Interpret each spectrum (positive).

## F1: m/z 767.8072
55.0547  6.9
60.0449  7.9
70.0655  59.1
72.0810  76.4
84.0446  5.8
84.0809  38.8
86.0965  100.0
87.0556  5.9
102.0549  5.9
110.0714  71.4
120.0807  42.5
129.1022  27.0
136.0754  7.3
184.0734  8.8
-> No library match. No formula scored well. By mass alone: 136.0754 C8H10NO+, 129.1022 C6H13N2O+, 120.0807 C8H10N+, 110.0714 C5H8N3+, 102.0549 C4H8NO2+, 87.0556 C3H7N2O+, 86.0965 C5H12N+, 84.0809 C5H10N+, 84.0446 C4H6NO+, 72.0810 C4H10N+, 70.0655 C4H8N+, 60.0449 C2H6NO+, 55.0547 C4H7+. RT 4.9 min.

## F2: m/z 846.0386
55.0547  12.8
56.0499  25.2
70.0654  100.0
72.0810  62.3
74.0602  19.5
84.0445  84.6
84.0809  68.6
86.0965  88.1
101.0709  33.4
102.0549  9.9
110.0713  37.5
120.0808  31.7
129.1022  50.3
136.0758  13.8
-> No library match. No formula scored well. By mass alone: 136.0758 C8H10NO+, 129.1022 C6H13N2O+, 120.0808 C8H10N+, 110.0713 C5H8N3+, 102.0549 C4H8NO2+, 101.0709 C4H9N2O+, 86.0965 C5H12N+, 84.0809 C5H10N+, 84.0445 C4H6NO+, 74.0602 C3H8NO+, 72.0810 C4H10N+, 70.0654 C4H8N+, 56.0499 C3H6N+, 55.0547 C4H7+. RT 5.2 min.

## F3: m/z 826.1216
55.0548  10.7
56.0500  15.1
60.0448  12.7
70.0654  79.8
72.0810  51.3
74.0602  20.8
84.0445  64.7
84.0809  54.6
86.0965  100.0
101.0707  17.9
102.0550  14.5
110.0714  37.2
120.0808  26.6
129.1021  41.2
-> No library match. No formula scored well. By mass alone: 129.1021 C6H13N2O+, 120.0808 C8H10N+, 110.0714 C5H8N3+, 102.0550 C4H8NO2+, 101.0707 C4H9N2O+, 86.0965 C5H12N+, 84.0809 C5H10N+, 84.0445 C4H6NO+, 74.0602 C3H8NO+, 72.0810 C4H10N+, 70.0654 C4H8N+, 60.0448 C2H6NO+, 56.0500 C3H6N+, 55.0548 C4H7+. RT 5.3 min.

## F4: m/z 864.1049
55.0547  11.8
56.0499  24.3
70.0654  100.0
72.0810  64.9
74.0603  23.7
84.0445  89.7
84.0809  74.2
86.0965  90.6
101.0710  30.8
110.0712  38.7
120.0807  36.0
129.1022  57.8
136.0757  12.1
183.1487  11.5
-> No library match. No formula scored well. By mass alone: 136.0757 C8H10NO+, 129.1022 C6H13N2O+, 120.0807 C8H10N+, 110.0712 C5H8N3+, 101.0710 C4H9N2O+, 86.0965 C5H12N+, 84.0809 C5H10N+, 84.0445 C4H6NO+, 74.0603 C3H8NO+, 72.0810 C4H10N+, 70.0654 C4H8N+, 56.0499 C3H6N+, 55.0547 C4H7+. RT 5.3 min.

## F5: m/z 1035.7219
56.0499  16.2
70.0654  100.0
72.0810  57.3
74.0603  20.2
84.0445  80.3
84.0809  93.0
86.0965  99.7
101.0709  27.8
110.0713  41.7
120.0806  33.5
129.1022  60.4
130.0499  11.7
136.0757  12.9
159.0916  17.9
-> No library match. No formula scored well. By mass alone: 159.0916 C10H11N2+, 136.0757 C8H10NO+, 130.0499 C5H8NO3+, 129.1022 C6H13N2O+, 120.0806 C8H10N+, 110.0713 C5H8N3+, 101.0709 C4H9N2O+, 86.0965 C5H12N+, 84.0809 C5H10N+, 84.0445 C4H6NO+, 74.0603 C3H8NO+, 72.0810 C4H10N+, 70.0654 C4H8N+, 56.0499 C3H6N+. RT 5.4 min.

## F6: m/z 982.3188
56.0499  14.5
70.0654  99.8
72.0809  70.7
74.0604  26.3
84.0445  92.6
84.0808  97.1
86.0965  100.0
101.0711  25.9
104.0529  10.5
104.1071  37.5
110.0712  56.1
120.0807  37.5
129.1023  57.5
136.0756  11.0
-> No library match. No formula scored well. By mass alone: 136.0756 C8H10NO+, 129.1023 C6H13N2O+, 120.0807 C8H10N+, 110.0712 C5H8N3+, 104.1071 C5H14NO+, 101.0711 C4H9N2O+, 86.0965 C5H12N+, 84.0808 C5H10N+, 84.0445 C4H6NO+, 74.0604 C3H8NO+, 72.0809 C4H10N+, 70.0654 C4H8N+, 56.0499 C3H6N+. RT 5.8 min.

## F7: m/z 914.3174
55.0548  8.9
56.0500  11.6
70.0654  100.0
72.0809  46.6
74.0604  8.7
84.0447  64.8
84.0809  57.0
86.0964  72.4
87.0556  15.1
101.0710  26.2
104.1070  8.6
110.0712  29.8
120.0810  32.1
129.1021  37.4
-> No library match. No formula scored well. By mass alone: 129.1021 C6H13N2O+, 120.0810 C8H10N+, 110.0712 C5H8N3+, 104.1070 C5H14NO+, 101.0710 C4H9N2O+, 87.0556 C3H7N2O+, 86.0964 C5H12N+, 84.0809 C5H10N+, 84.0447 C4H6NO+, 74.0604 C3H8NO+, 72.0809 C4H10N+, 70.0654 C4H8N+, 56.0500 C3H6N+, 55.0548 C4H7+. RT 5.9 min.

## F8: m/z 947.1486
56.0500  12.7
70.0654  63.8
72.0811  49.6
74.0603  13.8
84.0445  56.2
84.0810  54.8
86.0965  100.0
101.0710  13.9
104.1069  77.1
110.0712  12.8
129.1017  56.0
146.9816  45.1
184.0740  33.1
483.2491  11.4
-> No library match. No formula scored well. By mass alone: 110.0712 C5H8N3+, 104.1069 C5H14NO+, 101.0710 C4H9N2O+, 86.0965 C5H12N+, 84.0810 C5H10N+, 84.0445 C4H6NO+, 74.0603 C3H8NO+, 72.0811 C4H10N+, 70.0654 C4H8N+, 56.0500 C3H6N+. RT 6.0 min.

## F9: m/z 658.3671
71.0731  4.7
86.0965  75.7 <C5H12N+>
104.1069  13.2 <C5H14NO+>
146.9817  100.0 <C2H5NaO4P+>
313.2741  4.5 <C19H37O3+>
357.8089  3.9
475.3030  73.3
476.3064  4.1
500.0083  3.8
599.2940  47.6 <C28H49NaO10P+ (loss of C3H9N)>
600.2940  4.7
629.4995  4.0
656.0276  4.1
658.3661  19.1 <C31H58NNaO10P+ (precursor)>
-> Ion formula probably C31H58NNaO10P+. RT 6.5 min.

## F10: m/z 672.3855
86.0965  78.8 <C5H12N+>
104.1071  8.7 <C5H14NO+>
146.9816  100.0 <C2H5NaO4P+>
182.9235  6.2
184.0730  9.9
313.2752  6.9
489.3195  65.1
491.4520  6.7
613.3123  51.5 <C29H51NaO10P+ (loss of C3H9N)>
614.3138  10.9
616.2102  5.9
654.2842  6.3
655.7770  5.5
672.3840  19.8 <C32H60NNaO10P+ (precursor)>
-> Likely the lipid PC 24:2;O2 (C32H60NO10P, [M+Na]+). (p = 0.85). RT 6.5 min.

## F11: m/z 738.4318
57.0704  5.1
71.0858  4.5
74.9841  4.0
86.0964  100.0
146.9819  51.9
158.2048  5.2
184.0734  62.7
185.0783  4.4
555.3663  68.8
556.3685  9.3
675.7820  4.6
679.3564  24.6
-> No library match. No formula scored well. By mass alone: 86.0964 C5H12N+, 57.0704 C4H9+. RT 7.1 min.

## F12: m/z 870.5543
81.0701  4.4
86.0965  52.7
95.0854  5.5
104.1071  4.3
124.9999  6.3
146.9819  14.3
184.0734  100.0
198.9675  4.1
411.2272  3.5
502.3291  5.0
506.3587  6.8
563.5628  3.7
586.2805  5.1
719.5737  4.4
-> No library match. No formula scored well. By mass alone: 95.0854 C7H11+, 86.0965 C5H12N+. RT 7.1 min.

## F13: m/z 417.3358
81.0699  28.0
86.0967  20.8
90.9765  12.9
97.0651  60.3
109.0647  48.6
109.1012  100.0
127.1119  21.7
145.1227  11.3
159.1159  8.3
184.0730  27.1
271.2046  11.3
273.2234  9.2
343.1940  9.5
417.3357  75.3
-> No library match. No formula scored well. By mass alone: 145.1227 C8H17O2+, 127.1119 C8H15O+, 109.1012 C8H13+, 109.0647 C7H9O+, 97.0651 C6H9O+, 86.0967 C5H12N+, 81.0699 C6H9+. RT 7.1 min.

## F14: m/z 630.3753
57.0707  6.3 <C4H9+>
65.0548  6.7
85.0285  14.8 <C4H5O2+>
86.0966  61.5 <C5H12N+>
91.9290  8.6
95.0859  7.7 <C7H11+>
104.1068  10.3 <C5H14NO+>
146.9817  65.0 <C2H5NaO4P+>
286.8403  6.6
439.3109  6.7
447.3075  100.0 <C25H44NaO5+>
503.3127  6.1
571.2990  58.0 <C27H49NaO9P+ (loss of C3H9N)>
630.3736  31.5 <C30H58NNaO9P+ (precursor)>
-> A weak lead: PC 22:1;O, C30H58NO9P, [M+Na]+. (p = 0.63). RT 7.2 min.

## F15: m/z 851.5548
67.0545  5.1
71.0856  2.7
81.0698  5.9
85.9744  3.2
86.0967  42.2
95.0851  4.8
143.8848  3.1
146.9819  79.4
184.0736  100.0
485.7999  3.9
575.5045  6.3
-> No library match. No formula scored well. By mass alone: 86.0967 C5H12N+, 81.0698 C6H9+, 67.0545 C5H7+. RT 7.7 min.
